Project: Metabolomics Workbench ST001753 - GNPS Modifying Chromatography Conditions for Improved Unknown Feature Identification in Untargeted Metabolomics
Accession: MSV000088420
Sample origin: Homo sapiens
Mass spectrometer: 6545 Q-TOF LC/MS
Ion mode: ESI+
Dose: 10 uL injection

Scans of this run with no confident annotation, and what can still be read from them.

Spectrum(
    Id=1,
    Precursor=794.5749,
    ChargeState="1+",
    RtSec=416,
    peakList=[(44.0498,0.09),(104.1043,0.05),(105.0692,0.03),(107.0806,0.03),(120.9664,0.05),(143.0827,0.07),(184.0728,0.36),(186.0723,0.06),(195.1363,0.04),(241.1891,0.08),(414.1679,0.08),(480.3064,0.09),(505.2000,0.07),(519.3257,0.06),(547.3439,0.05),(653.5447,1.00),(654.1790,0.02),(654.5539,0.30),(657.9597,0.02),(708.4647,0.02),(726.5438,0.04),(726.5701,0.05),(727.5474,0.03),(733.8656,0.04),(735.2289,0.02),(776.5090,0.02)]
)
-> Fragments with one fitting formula: 44.0498 C2H6N+. Formula: undetermined. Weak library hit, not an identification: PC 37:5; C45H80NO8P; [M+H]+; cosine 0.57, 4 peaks.

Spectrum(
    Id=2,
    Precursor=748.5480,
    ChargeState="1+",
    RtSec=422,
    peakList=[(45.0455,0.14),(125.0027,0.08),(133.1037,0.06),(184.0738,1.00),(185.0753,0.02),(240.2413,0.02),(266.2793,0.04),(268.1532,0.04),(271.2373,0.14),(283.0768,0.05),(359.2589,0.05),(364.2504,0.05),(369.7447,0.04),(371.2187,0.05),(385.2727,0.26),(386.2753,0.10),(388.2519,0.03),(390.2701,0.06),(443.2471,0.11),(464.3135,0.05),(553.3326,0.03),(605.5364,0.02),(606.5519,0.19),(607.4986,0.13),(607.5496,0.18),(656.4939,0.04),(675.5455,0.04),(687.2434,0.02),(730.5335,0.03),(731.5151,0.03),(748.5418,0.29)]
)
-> Tentatively the lipid PS O-34:1 (C40H78NO9P, [M+H]+).
Peak assignments: m/z 359.2589 C23H35O3+; m/z 364.2504 C21H34NO4+; m/z 464.3135 C23H47NO6P+; m/z 748.5418 C40H79NO9P+ precursor

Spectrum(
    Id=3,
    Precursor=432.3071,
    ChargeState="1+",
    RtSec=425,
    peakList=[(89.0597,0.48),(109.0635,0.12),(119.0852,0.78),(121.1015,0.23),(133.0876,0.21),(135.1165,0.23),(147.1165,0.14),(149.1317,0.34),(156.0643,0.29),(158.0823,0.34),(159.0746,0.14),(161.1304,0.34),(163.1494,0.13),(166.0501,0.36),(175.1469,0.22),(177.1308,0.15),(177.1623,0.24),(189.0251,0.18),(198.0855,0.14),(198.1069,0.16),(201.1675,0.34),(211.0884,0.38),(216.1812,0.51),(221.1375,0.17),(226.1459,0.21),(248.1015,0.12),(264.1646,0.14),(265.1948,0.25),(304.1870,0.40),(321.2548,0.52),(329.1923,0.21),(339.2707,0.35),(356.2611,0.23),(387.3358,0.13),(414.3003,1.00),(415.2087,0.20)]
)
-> Fragments with one fitting formula: 149.1317 C11H17+, 147.1165 C11H15+, 135.1165 C10H15+, 121.1015 C9H13+, 119.0852 C9H11+, 89.0597 C4H9O2+. Formula: undetermined. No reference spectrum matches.
